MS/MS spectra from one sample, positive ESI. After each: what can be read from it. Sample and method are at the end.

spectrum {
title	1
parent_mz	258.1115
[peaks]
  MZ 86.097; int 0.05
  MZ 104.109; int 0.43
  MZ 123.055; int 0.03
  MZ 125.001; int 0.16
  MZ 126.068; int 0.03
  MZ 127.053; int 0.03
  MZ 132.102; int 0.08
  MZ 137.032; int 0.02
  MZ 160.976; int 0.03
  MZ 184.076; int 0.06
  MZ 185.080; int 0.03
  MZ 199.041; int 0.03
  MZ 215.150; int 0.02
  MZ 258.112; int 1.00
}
Tentative composition C8H21NO6P+. This scan alone may not settle the call. Retention time: 0.3 min.

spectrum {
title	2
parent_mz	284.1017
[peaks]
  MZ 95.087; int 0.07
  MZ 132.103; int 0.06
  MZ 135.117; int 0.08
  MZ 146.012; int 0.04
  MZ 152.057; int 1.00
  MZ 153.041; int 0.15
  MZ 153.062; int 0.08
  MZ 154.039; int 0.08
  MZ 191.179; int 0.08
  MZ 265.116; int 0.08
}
Fragments with one fitting formula: 132.103 C6H14NO2+. No confident formula. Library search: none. Retention time: 0.5 min.

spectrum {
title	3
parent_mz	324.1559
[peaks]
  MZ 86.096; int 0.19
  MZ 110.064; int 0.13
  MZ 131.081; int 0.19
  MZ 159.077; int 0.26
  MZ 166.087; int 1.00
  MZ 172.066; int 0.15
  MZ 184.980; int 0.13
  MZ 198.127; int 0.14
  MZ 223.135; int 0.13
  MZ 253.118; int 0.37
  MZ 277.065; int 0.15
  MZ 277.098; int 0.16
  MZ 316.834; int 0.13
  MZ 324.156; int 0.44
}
Tentative composition C15H22N3O5+. Retention time: 3.0 min.

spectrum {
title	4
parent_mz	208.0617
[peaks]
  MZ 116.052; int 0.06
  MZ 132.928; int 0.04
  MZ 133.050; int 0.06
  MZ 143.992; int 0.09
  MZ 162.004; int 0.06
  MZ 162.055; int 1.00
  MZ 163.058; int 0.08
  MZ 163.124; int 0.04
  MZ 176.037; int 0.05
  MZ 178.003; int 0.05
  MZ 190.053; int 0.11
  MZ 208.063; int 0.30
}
Mass differences fit H2O to 190.053. No confident formula. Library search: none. Retention time: 3.2 min.

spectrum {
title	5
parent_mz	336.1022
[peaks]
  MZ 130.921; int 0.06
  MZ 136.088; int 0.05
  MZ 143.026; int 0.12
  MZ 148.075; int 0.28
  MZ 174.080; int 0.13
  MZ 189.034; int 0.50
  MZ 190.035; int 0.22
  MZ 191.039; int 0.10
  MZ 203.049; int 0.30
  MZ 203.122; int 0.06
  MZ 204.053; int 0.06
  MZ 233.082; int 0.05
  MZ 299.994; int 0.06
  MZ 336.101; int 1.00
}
Fragments with one fitting formula: 136.088 C7H10N3+. No confident formula. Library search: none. Retention time: 3.3 min.

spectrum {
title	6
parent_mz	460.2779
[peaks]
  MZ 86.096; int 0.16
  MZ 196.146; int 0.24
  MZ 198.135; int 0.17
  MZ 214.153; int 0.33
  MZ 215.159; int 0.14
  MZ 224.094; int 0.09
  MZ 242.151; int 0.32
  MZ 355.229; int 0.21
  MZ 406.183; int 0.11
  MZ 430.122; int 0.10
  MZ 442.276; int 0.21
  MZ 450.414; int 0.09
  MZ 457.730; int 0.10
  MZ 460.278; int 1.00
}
The ion is C20H38N5O7+. This scan alone may not settle the call. Retention time: 3.3 min.

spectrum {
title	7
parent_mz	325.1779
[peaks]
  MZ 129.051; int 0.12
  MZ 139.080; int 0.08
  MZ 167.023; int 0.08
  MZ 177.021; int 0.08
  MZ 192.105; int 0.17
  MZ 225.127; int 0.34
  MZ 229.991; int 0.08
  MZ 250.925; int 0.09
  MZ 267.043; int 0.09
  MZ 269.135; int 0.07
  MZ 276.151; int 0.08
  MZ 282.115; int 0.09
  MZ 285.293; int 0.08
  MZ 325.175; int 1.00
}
No confident formula. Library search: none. Retention time: 3.6 min.

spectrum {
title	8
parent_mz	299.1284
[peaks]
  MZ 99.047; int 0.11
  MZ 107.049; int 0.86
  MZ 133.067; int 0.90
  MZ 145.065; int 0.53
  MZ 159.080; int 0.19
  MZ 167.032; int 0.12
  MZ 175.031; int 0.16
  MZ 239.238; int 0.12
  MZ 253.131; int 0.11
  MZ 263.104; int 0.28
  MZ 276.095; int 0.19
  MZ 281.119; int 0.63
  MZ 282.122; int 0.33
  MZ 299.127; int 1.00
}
Mass differences fit H2O to 281.119. No confident formula. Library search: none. Retention time: 5.5 min.

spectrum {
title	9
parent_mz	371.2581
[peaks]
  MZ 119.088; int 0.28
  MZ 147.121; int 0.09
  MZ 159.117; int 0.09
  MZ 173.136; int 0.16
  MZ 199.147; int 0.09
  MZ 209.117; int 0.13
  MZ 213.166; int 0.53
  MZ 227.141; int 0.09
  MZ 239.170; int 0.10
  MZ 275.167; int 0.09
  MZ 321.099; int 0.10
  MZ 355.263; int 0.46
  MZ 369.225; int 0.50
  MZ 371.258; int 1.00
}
Tentative composition C24H35O3+. Retention time: 5.7 min.

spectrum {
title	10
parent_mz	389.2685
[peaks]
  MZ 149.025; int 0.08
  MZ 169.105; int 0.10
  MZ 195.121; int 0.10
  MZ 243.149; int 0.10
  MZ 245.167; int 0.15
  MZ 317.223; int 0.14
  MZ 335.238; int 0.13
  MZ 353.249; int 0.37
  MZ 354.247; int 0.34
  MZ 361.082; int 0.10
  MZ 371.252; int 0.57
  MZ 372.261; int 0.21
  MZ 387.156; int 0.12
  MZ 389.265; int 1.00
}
Mass differences fit 2 H2O to 353.249, 3 H2O to 335.238. No confident formula. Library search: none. Retention time: 5.8 min.

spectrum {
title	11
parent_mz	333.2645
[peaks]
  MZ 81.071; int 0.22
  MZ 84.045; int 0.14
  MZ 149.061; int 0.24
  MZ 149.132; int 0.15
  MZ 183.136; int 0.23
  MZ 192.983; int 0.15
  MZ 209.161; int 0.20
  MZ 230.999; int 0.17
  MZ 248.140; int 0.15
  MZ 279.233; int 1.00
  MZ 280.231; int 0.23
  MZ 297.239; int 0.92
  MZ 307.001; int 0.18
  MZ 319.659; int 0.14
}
The ion is C18H37O5+. Some main peaks are unassigned, so the spectrum may be mixed. Retention time: 5.8 min.

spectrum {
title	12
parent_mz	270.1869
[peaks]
  MZ 85.098; int 0.07
  MZ 101.029; int 0.07
  MZ 146.096; int 0.20
  MZ 147.115; int 0.10
  MZ 161.120; int 0.07
  MZ 162.133; int 0.08
  MZ 176.145; int 1.00; ann C12H18N+ (loss of C6H6O)
  MZ 177.007; int 0.07
  MZ 177.149; int 0.21
  MZ 178.155; int 0.07
  MZ 183.014; int 0.07
  MZ 202.020; int 0.07
  MZ 256.016; int 0.08
  MZ 270.185; int 0.32; ann precursor
}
Tentative composition C18H24NO+. This scan alone may not settle the call. Retention time: 5.9 min.

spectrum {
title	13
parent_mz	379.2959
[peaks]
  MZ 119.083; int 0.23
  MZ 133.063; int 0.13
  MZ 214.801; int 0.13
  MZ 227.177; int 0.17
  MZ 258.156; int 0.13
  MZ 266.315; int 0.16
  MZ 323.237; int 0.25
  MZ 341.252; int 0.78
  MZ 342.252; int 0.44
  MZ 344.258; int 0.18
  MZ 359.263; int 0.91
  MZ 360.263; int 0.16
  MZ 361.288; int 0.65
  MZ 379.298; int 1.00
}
Tentative composition C22H39N2O3+. This scan alone may not settle the call. Some main peaks are unassigned, so the spectrum may be mixed. Retention time: 6.0 min.

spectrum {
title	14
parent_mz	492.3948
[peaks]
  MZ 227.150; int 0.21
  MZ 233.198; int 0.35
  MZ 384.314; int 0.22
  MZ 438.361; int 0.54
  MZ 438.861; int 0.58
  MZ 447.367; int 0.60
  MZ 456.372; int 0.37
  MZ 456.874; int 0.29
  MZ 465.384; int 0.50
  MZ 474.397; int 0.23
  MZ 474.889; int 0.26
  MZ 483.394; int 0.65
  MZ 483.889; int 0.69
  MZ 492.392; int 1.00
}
Mass differences fit HCN to 465.384. No confident formula. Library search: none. Retention time: 6.2 min.

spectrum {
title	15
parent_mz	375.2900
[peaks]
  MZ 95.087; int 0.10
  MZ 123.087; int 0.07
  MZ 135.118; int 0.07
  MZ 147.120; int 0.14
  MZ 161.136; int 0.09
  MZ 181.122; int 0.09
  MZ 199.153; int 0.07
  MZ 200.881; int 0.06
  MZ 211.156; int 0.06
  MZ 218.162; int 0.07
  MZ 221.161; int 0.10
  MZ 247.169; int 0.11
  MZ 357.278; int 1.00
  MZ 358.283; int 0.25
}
The ion is C24H39O3+. Retention time: 6.8 min.

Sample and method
Organism or sample type: Mus musculus
Instrument: maXis
This injection: material: colon; treatment: poly I:C, no Streptococcus
Data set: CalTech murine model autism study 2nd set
